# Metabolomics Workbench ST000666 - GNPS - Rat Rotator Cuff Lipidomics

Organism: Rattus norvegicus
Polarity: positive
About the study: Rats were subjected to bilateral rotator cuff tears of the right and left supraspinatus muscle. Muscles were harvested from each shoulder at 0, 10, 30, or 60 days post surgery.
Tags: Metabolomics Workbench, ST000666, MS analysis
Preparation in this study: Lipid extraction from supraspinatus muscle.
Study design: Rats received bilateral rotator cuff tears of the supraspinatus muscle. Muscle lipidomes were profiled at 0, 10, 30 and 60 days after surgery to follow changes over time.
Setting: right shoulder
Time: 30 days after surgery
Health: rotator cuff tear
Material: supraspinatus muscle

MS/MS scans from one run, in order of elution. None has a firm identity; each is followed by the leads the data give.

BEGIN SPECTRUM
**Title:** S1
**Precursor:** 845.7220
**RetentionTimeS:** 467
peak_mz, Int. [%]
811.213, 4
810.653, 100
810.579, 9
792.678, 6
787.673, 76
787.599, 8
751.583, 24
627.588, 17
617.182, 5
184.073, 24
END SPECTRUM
Ion formula probably C48H97N2O9+. A better scan would help confirm this.

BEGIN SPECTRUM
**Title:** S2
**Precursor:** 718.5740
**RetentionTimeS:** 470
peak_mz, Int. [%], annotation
718.573, 100, C40H81NO7P+ precursor
667.529, 90, C39H74NO5P+•
662.576, 19, 
645.544, 19, 
627.536, 19, 
607.463, 7, 
577.537, 13, 
406.308, 12, C21H45NO4P+
313.274, 26, C19H37O3+
184.073, 8, 
END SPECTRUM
A weak lead: PE O-35:1, C40H80NO7P, [M+H]+.

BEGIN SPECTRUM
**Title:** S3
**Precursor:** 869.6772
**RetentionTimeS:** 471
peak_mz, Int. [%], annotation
830.663, 77, C47H93NO8P+ (C2HN lost)
830.582, 100, 
828.647, 79, C47H91NO8P+ (C2H3N lost)
811.683, 15, 
811.604, 54, 
793.677, 42, 
790.633, 31, C44H89NO8P+ (C5H5N lost)
631.625, 18, 
184.073, 18, 
59.063, 16, 
END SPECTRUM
Ion formula probably C49H94N2O8P+.

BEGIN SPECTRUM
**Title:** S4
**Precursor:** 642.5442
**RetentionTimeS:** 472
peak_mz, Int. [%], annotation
607.476, 8, 
591.499, 100, C40H65NO2+•
551.505, 13, C35H67O4+ (C6H5N lost)
385.276, 11, C25H37O3+
313.276, 2, 
END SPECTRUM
Ion formula probably C41H72NO4+.

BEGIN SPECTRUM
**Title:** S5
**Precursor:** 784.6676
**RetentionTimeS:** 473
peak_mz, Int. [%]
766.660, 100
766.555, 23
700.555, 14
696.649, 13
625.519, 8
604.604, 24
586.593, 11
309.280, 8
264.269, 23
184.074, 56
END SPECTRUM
Precursor loses H2O to 766.660, C6H12O6 to 604.604.

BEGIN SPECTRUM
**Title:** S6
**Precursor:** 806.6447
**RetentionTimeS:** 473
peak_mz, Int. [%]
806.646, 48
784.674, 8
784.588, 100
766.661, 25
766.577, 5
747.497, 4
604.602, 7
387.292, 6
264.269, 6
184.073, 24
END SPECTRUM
Ion formula probably C46H89NNaO8+. Another ion of the same compound would help confirm this.

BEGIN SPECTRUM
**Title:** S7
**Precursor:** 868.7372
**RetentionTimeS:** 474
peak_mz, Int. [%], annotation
868.738, 12, C55H98NO6+ precursor
839.700, 100, C53H93NO6+•
816.650, 41, 
810.604, 11, 
780.570, 7, 
656.570, 4, 
634.590, 2, 
184.073, 17, 
END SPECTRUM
Ion formula probably C55H98NO6+. A better scan would help confirm this.

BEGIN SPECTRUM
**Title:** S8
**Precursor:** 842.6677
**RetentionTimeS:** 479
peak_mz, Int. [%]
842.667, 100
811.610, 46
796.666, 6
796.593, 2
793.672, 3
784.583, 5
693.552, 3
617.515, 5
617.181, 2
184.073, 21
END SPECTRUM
Ion formula probably C48H93NO8P+. A better scan would help confirm this.

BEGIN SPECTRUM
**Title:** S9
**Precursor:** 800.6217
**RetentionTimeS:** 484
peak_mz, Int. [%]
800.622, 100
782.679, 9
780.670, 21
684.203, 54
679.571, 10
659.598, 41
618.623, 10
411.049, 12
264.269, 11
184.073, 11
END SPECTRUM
Ion formula probably C45H87NO8P+. A better scan would help confirm this.

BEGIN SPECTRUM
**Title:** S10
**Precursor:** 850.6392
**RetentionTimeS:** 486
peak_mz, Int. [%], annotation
791.617, 18, C47H86NO6P+•
719.578, 54, 
719.519, 17, C46H72O4P+ (C3H17NO4 lost)
709.616, 100, C47H81O4+ (C2H8NO4P lost)
704.668, 10, 
667.622, 9, C42H83O5+ (C7H6NO3P lost)
659.495, 12, 
577.517, 6, C37H69O4+
423.383, 7, C27H51O3+
184.073, 7, 
END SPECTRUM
Ion formula probably C49H89NO8P+. A better scan would help confirm this.

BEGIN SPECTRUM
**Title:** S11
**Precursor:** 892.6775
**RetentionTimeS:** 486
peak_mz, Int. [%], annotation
892.684, 100, C52H95NO8P+ precursor
850.678, 51, C51H95O7P+•
791.618, 2, 
719.583, 1, 
709.617, 10, 
184.073, 12, 
END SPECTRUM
A weak lead: PC 44:5, C52H94NO8P, [M+H]+. A better scan would help confirm this.

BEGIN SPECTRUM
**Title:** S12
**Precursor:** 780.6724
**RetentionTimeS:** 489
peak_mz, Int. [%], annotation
780.668, 67, C47H90NO7+ precursor
737.546, 10, 
721.482, 12, 
668.595, 100, 
668.536, 29, 
664.593, 8, 
629.552, 17, 
597.484, 11, 
264.268, 11, C18H34N+
184.072, 7, 
END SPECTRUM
A weak lead: HexCer 41:1;O2, C47H91NO8, [M+H-H2O]+.

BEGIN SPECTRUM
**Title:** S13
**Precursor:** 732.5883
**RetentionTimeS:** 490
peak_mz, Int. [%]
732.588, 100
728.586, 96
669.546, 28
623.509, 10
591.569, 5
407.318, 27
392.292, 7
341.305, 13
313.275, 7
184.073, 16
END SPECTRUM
Ion formula probably C41H83NO7P+. A better scan would help confirm this.

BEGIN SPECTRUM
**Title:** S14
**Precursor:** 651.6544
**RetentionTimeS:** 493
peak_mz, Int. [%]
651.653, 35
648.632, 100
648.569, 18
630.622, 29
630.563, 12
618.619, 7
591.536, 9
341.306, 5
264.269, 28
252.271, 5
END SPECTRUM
Reads as inorganic or metal-containing ion. A better scan would help confirm this.

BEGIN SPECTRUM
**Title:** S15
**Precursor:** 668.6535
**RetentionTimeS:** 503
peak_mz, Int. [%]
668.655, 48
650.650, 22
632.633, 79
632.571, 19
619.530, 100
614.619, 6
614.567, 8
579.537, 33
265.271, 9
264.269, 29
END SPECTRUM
Reads as inorganic or metal-containing ion.

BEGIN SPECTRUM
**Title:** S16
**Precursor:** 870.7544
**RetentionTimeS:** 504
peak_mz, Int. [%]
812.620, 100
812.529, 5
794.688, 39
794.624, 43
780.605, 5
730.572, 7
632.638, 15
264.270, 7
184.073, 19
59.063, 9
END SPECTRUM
Ion formula probably C55H100NO6+. A better scan would help confirm this.

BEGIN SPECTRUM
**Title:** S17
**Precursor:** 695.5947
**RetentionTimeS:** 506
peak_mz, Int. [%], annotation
680.668, 11, 
680.585, 100, 
670.619, 8, 
603.534, 16, 
580.540, 10, 
575.505, 96, C37H67O4+ (C4H12N2O2 lost)
409.333, 35, C25H45O4+
407.316, 59, C25H43O4+
383.316, 45, C23H43O4+
381.301, 72, C23H41O4+
END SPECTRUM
Ion formula probably C41H79N2O6+. Another ion of the same compound would help confirm this.

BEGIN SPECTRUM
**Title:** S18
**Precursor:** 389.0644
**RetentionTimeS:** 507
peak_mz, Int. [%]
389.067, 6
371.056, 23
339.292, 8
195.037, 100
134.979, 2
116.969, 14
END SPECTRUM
The ion at 195.037 would be the monomer if this is a proton-bound dimer.

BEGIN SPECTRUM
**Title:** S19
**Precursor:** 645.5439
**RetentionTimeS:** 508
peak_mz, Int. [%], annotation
645.545, 100, C39H74NaO5+ precursor
642.593, 2, 
642.559, 1, 
640.589, 1, 
630.619, 2, 
609.567, 1, 
607.559, 7, 
605.553, 16, C39H73O4+ (HNaO lost)
341.304, 4, C21H41O3+
339.292, 2, C21H39O3+
END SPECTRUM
Ion C39H74NaO5+, likely [M+Na]+ of C39H74O5; structure open. A better scan would help confirm this.

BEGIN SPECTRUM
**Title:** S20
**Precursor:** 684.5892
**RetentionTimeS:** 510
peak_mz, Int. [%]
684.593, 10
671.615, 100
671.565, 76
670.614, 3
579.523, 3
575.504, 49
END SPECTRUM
Reads as inorganic or metal-containing ion.

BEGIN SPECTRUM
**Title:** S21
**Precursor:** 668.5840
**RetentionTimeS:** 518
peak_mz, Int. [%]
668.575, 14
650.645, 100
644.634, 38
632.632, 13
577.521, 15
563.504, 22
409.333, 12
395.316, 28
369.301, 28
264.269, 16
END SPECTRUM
Ion formula C40H78NO6+; adduct and structure open.

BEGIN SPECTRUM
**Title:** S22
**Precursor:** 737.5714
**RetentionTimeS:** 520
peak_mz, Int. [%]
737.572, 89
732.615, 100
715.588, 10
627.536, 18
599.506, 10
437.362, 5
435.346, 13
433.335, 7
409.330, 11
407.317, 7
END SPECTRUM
Ion formula probably C45H78NaO6+. Another ion of the same compound would help confirm this.

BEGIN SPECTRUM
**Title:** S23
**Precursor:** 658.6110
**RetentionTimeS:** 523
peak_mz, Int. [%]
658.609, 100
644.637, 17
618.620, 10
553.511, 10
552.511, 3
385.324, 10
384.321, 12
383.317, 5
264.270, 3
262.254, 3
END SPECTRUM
Ion formula C41H81NNaO3+; adduct and structure open. A better scan would help confirm this.

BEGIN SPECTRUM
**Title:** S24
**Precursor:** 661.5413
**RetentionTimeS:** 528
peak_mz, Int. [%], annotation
661.538, 98, C39H74NaO6+ precursor
656.654, 3, 
656.581, 84, 
579.531, 3, 
551.504, 78, 
411.348, 3, 
405.301, 2, 
383.316, 100, C23H43O4+
355.284, 6, 
239.236, 3, 
END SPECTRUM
Ion C39H74NaO6+, likely [M+Na]+ of C39H74O6; structure open. Likely class: Glycerolipids.

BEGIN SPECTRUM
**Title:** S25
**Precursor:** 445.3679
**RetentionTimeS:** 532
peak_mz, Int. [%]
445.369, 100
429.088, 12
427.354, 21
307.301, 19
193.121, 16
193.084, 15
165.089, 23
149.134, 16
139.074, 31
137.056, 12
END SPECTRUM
Ion formula probably C29H49O3+.

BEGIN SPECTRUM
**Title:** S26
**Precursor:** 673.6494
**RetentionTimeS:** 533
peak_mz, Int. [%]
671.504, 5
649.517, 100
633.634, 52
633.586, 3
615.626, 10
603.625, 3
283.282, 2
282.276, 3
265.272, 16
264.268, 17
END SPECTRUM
Reads as inorganic or metal-containing ion.

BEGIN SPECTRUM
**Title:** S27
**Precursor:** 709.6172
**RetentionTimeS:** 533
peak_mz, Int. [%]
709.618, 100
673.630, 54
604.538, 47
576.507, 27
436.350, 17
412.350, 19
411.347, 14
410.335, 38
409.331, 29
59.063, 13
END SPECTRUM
Ion formula probably C43H82NO6+. The selected precursor is its M+1 isotope peak.

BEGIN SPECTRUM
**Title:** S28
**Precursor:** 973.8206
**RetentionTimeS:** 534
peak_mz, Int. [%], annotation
973.815, 100, C59H109N2O8+ precursor
947.800, 95, C57H107N2O8+ (C2H2 lost)
925.759, 32, C57H101N2O7+ (C2H8O lost)
903.763, 10, C56H103O8+ (C3H6N2 lost)
806.556, 8, 
758.571, 3, 
59.063, 3, 
END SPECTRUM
Ion formula probably C59H109N2O8+. Another ion of the same compound would help confirm this.

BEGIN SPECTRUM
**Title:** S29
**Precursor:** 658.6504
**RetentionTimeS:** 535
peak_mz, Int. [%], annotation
658.651, 35, C44H84NO2+ precursor
650.645, 8, 
650.468, 13, 
632.636, 79, C42H82NO2+ (C2H2 lost)
614.621, 12, C42H80NO+ (C2H4O lost)
602.625, 3, 
368.390, 3, 
282.279, 15, C18H36NO+
264.269, 100, C18H34N+
252.268, 10, C17H34N+
END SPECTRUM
Ion formula probably C44H84NO2+. Likely class: Sphingolipids. A better scan would help confirm this.

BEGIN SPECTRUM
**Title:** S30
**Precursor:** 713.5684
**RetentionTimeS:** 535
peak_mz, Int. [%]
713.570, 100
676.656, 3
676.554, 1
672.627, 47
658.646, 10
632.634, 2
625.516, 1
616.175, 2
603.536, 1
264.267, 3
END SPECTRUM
Ion formula probably C43H78NaO6+. Another ion of the same compound would help confirm this.
